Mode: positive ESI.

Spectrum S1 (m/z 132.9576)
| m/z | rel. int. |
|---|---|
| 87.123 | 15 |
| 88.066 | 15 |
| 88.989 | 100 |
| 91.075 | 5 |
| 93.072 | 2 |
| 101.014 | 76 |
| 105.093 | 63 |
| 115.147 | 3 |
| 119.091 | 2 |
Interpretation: Likely inorganic or metal-containing ion. This scan alone may not settle the call. Estimated probability 0.75. Observed at 10.3 min.

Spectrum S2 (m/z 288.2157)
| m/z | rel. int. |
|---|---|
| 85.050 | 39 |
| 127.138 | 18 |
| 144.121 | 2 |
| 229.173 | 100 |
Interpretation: Tentative composition C15H30NO4+. This scan alone may not settle the call. Some main peaks are unassigned, so the spectrum may be mixed. Observed at 10.3 min.

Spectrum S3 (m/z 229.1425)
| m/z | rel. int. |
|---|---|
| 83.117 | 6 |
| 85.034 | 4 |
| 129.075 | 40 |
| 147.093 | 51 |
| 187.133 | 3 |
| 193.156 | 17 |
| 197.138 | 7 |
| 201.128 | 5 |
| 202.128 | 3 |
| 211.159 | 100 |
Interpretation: The ion is C12H21O4+. This scan alone may not settle the call. Some main peaks are unassigned, so the spectrum may be mixed. Observed at 10.3 min.

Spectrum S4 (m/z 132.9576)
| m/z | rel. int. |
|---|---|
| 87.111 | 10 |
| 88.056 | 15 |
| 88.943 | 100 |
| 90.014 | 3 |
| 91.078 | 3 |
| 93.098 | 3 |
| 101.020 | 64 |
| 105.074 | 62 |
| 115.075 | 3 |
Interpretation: Likely inorganic or metal-containing ion. This scan alone may not settle the call. Estimated probability 0.73. Observed at 10.4 min.

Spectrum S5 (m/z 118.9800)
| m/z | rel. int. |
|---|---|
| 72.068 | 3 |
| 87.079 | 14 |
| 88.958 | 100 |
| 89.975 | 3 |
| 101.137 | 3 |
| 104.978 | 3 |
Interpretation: Likely inorganic or metal-containing ion. This scan alone may not settle the call. Estimated probability 0.78. Observed at 10.4 min.

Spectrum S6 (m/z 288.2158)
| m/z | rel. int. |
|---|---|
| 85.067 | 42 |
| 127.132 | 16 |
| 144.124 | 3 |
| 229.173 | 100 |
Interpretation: Tentative composition C15H30NO4+. This scan alone may not settle the call. Some main peaks are unassigned, so the spectrum may be mixed. Observed at 10.4 min.

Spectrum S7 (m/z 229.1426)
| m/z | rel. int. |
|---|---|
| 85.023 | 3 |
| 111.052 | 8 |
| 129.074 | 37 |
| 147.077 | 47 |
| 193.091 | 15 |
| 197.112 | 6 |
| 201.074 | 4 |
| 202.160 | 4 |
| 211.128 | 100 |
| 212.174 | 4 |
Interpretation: Tentative composition C12H21O4+. This scan alone may not settle the call. Some main peaks are unassigned, so the spectrum may be mixed. Observed at 10.4 min.

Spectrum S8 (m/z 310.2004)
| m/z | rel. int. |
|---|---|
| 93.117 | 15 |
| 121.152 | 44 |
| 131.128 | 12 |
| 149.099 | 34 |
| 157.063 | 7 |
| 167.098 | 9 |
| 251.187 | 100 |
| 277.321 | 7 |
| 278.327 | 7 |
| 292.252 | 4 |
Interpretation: Tentative composition C15H29NNaO4+. This ion alone may not settle the call. Some main peaks are unassigned, so the spectrum may be mixed. Observed at 10.4 min.

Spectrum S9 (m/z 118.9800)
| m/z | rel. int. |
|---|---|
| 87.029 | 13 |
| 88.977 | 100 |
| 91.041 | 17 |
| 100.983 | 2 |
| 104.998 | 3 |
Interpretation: Likely inorganic or metal-containing ion. This scan alone may not settle the call. Estimated probability 0.78. Observed at 10.4 min.

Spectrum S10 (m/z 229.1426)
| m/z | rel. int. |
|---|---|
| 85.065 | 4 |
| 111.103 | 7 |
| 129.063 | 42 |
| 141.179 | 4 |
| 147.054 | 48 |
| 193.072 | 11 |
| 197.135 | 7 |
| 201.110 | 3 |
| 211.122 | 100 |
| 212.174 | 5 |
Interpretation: The ion is C12H21O4+. This scan alone may not settle the call. Some main peaks are unassigned, so the spectrum may be mixed. Observed at 10.4 min.

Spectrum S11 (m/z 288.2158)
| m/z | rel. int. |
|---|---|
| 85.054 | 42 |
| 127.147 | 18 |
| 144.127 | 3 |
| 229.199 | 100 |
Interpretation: Tentative composition C15H30NO4+. This scan alone may not settle the call. Some main peaks are unassigned, so the spectrum may be mixed. Observed at 10.4 min.

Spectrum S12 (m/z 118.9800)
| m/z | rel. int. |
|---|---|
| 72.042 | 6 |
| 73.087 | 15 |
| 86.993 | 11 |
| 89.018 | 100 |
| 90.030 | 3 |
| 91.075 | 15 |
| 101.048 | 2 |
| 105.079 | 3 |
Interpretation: Likely inorganic or metal-containing ion. This scan alone may not settle the call. Estimated probability 0.78. Observed at 10.4 min.

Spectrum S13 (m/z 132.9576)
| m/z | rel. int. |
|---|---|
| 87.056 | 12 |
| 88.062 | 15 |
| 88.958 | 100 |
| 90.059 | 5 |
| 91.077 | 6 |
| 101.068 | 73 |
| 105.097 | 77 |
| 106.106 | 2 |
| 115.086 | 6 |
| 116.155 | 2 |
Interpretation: Likely inorganic or metal-containing ion. This scan alone may not settle the call. Estimated probability 0.78. Observed at 10.4 min.

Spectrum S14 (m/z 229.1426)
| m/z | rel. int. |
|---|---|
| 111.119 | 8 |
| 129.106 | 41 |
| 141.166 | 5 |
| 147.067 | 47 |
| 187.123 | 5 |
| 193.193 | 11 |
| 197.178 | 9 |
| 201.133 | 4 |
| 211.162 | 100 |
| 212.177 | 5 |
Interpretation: The ion is C12H21O4+. This scan alone may not settle the call. Some main peaks are unassigned, so the spectrum may be mixed. Observed at 10.4 min.

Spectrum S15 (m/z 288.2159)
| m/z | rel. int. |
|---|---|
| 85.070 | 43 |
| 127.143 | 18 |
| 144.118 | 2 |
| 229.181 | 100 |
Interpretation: Tentative composition C15H30NO4+. Likely class: Fatty Acyls. This scan alone may not settle the call. Estimated probability 0.90. Observed at 10.4 min.
Peak assignments: m/z 229.181 C13H25O3+ (loss of C2H5NO)

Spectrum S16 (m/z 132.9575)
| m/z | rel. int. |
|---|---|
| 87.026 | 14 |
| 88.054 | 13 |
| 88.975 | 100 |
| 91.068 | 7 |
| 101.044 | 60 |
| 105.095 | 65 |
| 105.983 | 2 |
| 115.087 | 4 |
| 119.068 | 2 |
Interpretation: Likely inorganic or metal-containing ion. This scan alone may not settle the call. Estimated probability 0.78. Observed at 10.4 min.

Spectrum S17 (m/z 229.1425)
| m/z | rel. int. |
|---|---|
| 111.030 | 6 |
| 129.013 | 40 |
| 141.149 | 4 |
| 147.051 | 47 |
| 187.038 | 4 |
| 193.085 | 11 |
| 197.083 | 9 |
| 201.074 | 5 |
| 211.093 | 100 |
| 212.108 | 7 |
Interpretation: Tentative composition C12H21O4+. This scan alone may not settle the call. Some main peaks are unassigned, so the spectrum may be mixed. Observed at 10.4 min.

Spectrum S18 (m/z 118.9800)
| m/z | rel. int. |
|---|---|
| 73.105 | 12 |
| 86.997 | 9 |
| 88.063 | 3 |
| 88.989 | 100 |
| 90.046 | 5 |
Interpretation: Likely inorganic or metal-containing ion. This scan alone may not settle the call. Estimated probability 0.78. Observed at 10.4 min.

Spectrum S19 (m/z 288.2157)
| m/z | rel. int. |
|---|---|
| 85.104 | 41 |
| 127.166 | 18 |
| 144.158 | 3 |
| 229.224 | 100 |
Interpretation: The ion is C15H30NO4+. This scan alone may not settle the call. Some main peaks are unassigned, so the spectrum may be mixed. Observed at 10.4 min.

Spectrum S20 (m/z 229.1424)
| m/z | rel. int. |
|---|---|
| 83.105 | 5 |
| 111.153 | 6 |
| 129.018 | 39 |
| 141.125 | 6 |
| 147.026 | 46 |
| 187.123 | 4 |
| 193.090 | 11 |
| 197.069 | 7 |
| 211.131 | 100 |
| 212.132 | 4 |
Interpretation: Tentative composition C12H21O4+. This scan alone may not settle the call. Estimated probability 0.89. Observed at 10.4 min.
Peak assignments: m/z 129.018 C5H5O4+; m/z 211.131 C12H19O3+ (loss of H2O)

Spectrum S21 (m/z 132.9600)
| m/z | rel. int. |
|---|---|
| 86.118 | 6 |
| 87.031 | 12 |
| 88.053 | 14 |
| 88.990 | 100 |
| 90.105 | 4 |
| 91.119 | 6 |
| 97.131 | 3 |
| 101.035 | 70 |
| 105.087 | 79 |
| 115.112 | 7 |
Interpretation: Likely inorganic or metal-containing ion. This scan alone may not settle the call. Estimated probability 0.78. Observed at 10.4 min.

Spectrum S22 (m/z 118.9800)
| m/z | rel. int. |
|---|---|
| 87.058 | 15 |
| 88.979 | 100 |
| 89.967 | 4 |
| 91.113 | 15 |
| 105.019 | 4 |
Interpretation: Likely inorganic or metal-containing ion. This scan alone may not settle the call. Estimated probability 0.78. Observed at 10.4 min.

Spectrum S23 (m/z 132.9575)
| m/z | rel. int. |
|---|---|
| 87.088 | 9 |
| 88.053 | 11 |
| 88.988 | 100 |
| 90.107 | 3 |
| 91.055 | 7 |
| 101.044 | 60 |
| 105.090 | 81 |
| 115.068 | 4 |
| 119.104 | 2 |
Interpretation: Likely inorganic or metal-containing ion. This scan alone may not settle the call. Estimated probability 0.68. Observed at 10.4 min.

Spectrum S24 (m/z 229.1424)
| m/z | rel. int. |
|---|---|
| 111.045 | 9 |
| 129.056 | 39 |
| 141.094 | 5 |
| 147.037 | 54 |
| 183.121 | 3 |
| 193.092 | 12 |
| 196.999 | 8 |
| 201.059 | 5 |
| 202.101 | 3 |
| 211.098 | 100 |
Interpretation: Tentative composition C12H21O4+. This scan alone may not settle the call. Some main peaks are unassigned, so the spectrum may be mixed. Observed at 10.5 min.

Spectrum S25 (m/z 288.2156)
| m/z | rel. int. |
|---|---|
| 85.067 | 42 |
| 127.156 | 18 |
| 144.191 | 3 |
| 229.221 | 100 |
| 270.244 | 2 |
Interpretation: The ion is C15H30NO4+. This scan alone may not settle the call. Some main peaks are unassigned, so the spectrum may be mixed. Observed at 10.5 min.

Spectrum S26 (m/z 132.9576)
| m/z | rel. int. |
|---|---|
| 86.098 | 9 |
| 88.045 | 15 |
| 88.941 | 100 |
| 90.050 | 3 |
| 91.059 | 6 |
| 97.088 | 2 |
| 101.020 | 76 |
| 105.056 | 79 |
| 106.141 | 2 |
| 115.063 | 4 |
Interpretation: Likely inorganic or metal-containing ion. This scan alone may not settle the call. Estimated probability 0.70. Observed at 10.5 min.

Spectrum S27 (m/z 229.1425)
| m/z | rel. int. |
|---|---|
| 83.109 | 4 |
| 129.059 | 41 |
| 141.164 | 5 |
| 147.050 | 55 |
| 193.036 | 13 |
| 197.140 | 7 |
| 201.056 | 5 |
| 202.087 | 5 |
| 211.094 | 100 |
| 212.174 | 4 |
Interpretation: Tentative composition C12H21O4+. This scan alone may not settle the call. Some main peaks are unassigned, so the spectrum may be mixed. Observed at 10.5 min.

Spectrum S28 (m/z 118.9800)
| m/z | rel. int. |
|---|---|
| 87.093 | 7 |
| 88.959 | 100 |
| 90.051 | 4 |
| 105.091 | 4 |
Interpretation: Likely inorganic or metal-containing ion. This scan alone may not settle the call. Estimated probability 0.78. Observed at 10.5 min.

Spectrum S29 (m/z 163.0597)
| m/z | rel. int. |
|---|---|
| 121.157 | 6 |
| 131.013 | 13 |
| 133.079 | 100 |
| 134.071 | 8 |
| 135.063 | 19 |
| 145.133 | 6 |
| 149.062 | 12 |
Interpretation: Tentative composition C6H11O5+. This scan alone may not settle the call. Some main peaks are unassigned, so the spectrum may be mixed. Observed at 10.5 min.

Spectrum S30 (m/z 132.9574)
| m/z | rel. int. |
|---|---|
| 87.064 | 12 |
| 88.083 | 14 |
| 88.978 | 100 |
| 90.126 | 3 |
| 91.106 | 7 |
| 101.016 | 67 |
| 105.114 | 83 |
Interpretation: Likely inorganic or metal-containing ion. This scan alone may not settle the call. Estimated probability 0.74. Observed at 10.5 min.

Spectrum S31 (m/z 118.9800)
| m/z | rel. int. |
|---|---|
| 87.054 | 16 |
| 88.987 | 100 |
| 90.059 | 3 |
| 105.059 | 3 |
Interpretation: Likely inorganic or metal-containing ion. This scan alone may not settle the call. Estimated probability 0.78. Observed at 10.5 min.

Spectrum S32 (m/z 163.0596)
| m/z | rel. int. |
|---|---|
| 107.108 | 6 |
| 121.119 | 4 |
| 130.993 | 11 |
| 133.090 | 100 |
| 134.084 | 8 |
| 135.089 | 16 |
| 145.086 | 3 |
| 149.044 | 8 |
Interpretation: Tentative composition C6H11O5+. This scan alone may not settle the call. Some main peaks are unassigned, so the spectrum may be mixed. Observed at 10.5 min.

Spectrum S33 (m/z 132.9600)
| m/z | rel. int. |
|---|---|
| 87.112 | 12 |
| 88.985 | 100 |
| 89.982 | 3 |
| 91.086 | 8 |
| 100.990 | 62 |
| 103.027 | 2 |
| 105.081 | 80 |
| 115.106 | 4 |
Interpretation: Likely inorganic or metal-containing ion. This scan alone may not settle the call. Estimated probability 0.78. Observed at 10.5 min.

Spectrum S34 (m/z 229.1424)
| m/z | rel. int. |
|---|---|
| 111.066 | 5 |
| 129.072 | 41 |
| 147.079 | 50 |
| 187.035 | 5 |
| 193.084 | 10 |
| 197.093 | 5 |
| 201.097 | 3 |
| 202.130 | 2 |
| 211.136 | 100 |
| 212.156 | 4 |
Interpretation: Tentative composition C12H21O4+. This scan alone may not settle the call. Observed at 10.5 min.

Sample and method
Source: Homo sapiens
Acquired on: LTQ Orbitrap Velos (Thermo Scientific)
Material: maternal plasma
Project: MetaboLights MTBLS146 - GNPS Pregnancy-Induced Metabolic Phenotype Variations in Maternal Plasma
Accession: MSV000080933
